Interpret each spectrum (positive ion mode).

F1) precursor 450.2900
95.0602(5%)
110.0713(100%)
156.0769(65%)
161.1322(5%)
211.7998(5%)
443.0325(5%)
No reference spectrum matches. No confident formula. Low-mass fragments fit 156.0769 C6H10N3O2+, 110.0713 C5H8N3+, 95.0602 C5H7N2+. RT 3.7 min.

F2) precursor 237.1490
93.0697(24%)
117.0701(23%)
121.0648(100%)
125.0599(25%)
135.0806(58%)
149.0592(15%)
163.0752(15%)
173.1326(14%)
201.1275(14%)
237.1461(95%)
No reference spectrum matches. No confident formula. Precursor loses 2 H2O to 201.1275, CH2O2 + H2O to 173.1326. Low-mass fragments fit 135.0806 C9H11O+, 125.0599 C7H9O2+, 121.0648 C8H9O+, 117.0701 C9H9+, 93.0697 C7H9+. RT 2.3 min.

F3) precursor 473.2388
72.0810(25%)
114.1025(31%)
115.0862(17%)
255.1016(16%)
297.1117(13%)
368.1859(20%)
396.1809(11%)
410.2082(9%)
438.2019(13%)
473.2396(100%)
Ion C24H33N4O6+, likely [M+H]+ of C24H32N4O6; structure open. A better scan would help confirm this. RT 2.9 min.

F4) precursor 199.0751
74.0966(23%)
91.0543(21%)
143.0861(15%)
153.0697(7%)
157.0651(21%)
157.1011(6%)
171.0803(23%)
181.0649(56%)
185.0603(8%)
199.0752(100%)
Ion formula probably C13H11O2+. RT 3.2 min.
Structure candidates for C13H10O2 [M+H]+, most likely first: 9% 2-benzylcyclohexa-2,5-diene-1,4-dione, O=C1C=CC(=O)C(Cc2ccccc2)=C1 | 8% Xanthydrol, OC1c2ccccc2Oc2ccccc21 | 4% O=C1C=CC(=O)C2=C1C1C=CC2C12CC2 | 79% none of these

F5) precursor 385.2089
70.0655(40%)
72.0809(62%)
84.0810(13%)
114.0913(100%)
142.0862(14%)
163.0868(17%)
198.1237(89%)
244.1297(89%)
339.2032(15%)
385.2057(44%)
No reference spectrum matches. No confident formula. Precursor loses CH2O2 to 339.2032. Low-mass fragments fit 142.0862 C7H12NO2+, 114.0913 C6H12NO+, 84.0810 C5H10N+, 72.0809 C4H10N+, 70.0655 C4H8N+. RT 0.6 min.

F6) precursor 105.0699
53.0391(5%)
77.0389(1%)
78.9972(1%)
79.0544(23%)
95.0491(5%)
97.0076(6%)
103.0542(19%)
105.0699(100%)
Ion formula C8H9+; adduct and structure open. RT 0.7 min.

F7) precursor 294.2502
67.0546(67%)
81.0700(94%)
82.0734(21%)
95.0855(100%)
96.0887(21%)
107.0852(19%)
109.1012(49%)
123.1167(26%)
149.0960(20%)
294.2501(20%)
A weak lead: FA 18:3 methyl ester, C19H32O2, [M+H]+. The selected precursor is its M+1 isotope peak. RT 6.2 min.

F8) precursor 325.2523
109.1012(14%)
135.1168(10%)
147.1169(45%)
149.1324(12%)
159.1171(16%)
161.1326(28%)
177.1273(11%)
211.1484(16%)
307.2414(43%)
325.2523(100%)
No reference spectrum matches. No confident formula. Precursor loses H2O to 307.2414. Low-mass fragments fit 161.1326 C12H17+, 159.1171 C12H15+, 149.1324 C11H17+, 147.1169 C11H15+, 109.1012 C8H13+. RT 4.5 min.

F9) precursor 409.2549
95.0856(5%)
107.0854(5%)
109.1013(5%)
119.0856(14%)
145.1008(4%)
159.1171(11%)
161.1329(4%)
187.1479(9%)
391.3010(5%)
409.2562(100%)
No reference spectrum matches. Tentative formulas, best first: C21H36F3O4+ (86% of fragment height). Low-mass fragments fit 159.1171 C12H15+, 119.0856 C9H11+, 109.1013 C8H13+, 107.0854 C8H11+, 95.0856 C7H11+. RT 5.2 min.

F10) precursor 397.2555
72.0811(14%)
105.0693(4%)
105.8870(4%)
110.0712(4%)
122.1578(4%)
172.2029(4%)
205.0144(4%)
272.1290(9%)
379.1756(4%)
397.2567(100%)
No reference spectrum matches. Tentative formulas, best first: C18H33N6O4+ (50% of fragment height). Low-mass fragments fit 110.0712 C5H8N3+, 105.0693 C8H9+, 72.0811 C4H10N+. RT 3.3 min.

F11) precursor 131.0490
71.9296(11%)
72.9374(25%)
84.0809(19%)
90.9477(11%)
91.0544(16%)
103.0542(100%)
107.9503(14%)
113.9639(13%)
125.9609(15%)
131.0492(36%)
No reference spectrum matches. No confident formula. Precursor loses CO to 103.0542. Low-mass fragments fit 103.0542 C8H7+, 91.0544 C7H7+, 84.0809 C5H10N+. RT 3.1 min.

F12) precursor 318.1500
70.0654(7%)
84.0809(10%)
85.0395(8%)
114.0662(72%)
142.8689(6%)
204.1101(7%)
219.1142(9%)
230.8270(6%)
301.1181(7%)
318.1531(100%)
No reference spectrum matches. No confident formula. Low-mass fragments fit 114.0662 C4H8N3O+, 85.0395 C3H5N2O+, 84.0809 C5H10N+, 70.0654 C4H8N+. RT 2.3 min.

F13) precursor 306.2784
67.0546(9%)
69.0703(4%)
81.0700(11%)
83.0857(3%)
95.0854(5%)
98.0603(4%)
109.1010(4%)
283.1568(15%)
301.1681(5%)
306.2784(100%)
Ion formula probably C20H36NO+. A better scan would help confirm this. RT 7.0 min.
Structure candidates for C20H35NO [M+H]+, most likely first: 27% Clavepictine B, CCCCCCC=CC=CC1CCCC2CCC(O)C(C)N12 | 3% C=CC(=C)OCC(C)(C)C(=C)CCC(C)(C)CCC(=N)CC | 3% C=CC(=C)CCC(C)(C)C(=C)CCC(C)(C)COC(=N)CC | 67% none of these

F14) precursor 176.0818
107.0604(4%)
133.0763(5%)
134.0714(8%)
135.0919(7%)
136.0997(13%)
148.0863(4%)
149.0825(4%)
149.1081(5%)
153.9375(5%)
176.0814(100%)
Ion formula C9H10N3O+; adduct and structure open. A better scan would help confirm this. RT 11.8 min.

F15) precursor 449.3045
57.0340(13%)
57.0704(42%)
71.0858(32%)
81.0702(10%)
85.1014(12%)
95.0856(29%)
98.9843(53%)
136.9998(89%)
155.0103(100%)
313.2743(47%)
Ion formula C30H41O3+; adduct and structure open. A better scan would help confirm this. Some main peaks are unassigned, so the spectrum may be mixed. RT 6.4 min.

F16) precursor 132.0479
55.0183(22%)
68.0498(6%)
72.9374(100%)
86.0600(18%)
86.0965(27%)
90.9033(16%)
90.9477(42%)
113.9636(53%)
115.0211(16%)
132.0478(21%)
Ion formula probably C5H10NOS+. A better scan would help confirm this. Some main peaks are unassigned, so the spectrum may be mixed. RT 0.7 min.

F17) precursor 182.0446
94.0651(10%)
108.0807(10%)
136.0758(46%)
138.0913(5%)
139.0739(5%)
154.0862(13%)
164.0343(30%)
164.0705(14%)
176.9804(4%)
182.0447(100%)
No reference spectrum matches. No confident formula. Precursor loses H2O to 164.0343. Low-mass fragments fit 94.0651 C6H8N+. RT 0.7 min.

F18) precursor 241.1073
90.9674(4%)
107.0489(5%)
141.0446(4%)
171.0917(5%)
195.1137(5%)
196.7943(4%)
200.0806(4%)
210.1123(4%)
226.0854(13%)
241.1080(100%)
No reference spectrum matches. Tentative formulas, best first: C13H13N4O+ (43% of fragment height). Low-mass fragments fit 171.0917 C11H11N2+, 141.0446 C9H5N2+, 107.0489 C7H7O+. RT 3.0 min.

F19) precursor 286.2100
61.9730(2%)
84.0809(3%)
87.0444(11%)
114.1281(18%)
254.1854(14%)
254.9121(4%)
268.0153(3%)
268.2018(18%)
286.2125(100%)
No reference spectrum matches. No confident formula. Low-mass fragments fit 114.1281 C7H16N+, 84.0809 C5H10N+. RT 3.7 min.

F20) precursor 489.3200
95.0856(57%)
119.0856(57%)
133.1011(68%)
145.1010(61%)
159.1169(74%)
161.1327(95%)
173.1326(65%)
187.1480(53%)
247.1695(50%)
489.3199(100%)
Tentatively CC1(C)CCC2(C(=O)O)CCC3=C(CCC4C3(C)CCC3C4(C)CC(O)C(O)C3(C)C(=O)O)C2C1 or a related isomer (C29H44O6, [M+H]+). RT 4.5 min.
Structure candidates for C29H44O6 [M+H]+, most likely first: 37% CC1(C)CCC2(C(=O)O)CCC3=C(CCC4C3(C)CCC3C4(C)CC(O)C(O)C3(C)C(=O)O)C2C1 | 63% none of these

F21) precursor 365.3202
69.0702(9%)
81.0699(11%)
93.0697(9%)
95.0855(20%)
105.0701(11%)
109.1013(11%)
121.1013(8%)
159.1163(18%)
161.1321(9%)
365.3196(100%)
Ion formula probably C27H41+. The call may need more than this one scan. RT 6.1 min.

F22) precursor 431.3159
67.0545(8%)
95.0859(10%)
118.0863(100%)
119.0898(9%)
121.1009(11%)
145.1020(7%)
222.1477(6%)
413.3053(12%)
Ion formula probably C27H43O4+. Another ion of the same compound would help confirm this. Some main peaks are unassigned, so the spectrum may be mixed. RT 4.1 min.

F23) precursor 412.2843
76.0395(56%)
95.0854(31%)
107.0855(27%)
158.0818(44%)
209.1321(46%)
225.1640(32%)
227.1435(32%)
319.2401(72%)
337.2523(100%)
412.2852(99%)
Ion C26H38NO3+, likely [M+H-2H2O]+ of C26H41NO5; structure open. Likely class: Steroids and steroid derivatives. RT 4.0 min.

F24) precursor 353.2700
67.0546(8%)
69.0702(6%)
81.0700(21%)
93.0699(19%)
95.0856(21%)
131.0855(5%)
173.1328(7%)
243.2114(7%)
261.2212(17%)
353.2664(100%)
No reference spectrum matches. No confident formula. Low-mass fragments fit 95.0856 C7H11+, 93.0699 C7H9+, 81.0700 C6H9+, 69.0702 C5H9+, 67.0546 C5H7+. RT 5.9 min.

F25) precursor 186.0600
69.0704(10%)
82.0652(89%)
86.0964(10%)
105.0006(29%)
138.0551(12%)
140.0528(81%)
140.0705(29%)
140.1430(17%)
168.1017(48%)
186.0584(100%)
Ion C8H12NO2S+, likely [M+H]+ of C8H11NO2S; structure open. Likely class: Carboxylic acids and derivatives. RT 0.7 min.

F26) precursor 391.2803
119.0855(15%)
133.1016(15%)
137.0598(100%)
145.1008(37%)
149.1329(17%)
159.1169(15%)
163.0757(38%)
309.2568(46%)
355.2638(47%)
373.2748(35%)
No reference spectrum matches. No confident formula. Low-mass fragments fit 159.1169 C12H15+, 149.1329 C11H17+, 145.1008 C11H13+, 137.0598 C8H9O2+, 119.0855 C9H11+. RT 5.4 min.

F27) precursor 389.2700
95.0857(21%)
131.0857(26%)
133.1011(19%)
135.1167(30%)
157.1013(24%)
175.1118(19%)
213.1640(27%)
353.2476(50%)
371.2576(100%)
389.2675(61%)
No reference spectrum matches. No confident formula. Low-mass fragments fit 157.1013 C12H13+, 135.1167 C10H15+, 133.1011 C10H13+, 131.0857 C10H11+, 95.0857 C7H11+. RT 4.9 min.

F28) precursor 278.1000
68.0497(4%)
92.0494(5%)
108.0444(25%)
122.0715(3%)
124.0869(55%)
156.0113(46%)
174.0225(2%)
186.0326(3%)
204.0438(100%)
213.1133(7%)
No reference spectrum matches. No confident formula. Low-mass fragments fit 124.0869 C6H10N3+, 108.0444 C6H6NO+. RT 2.4 min.

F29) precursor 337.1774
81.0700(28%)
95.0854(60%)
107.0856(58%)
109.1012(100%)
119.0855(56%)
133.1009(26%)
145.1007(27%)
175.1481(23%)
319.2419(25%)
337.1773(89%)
Ion C20H26NaO3+, likely [M+Na]+ of C20H26O3; structure open. RT 6.1 min.

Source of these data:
Organism or sample type: Mus musculus
Acquired on: Q Exactive
Latitude and longitude as deposited: 40.10 N, 107.25 W
Time: day -1
Setting: normal light:dark cycle
Treatment: vehicle (borate-buffered saline)
Material: feces
Social defeat: SD
Strain: C57BL/6N
Method: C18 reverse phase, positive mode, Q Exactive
Title: ONR Primary - Stool
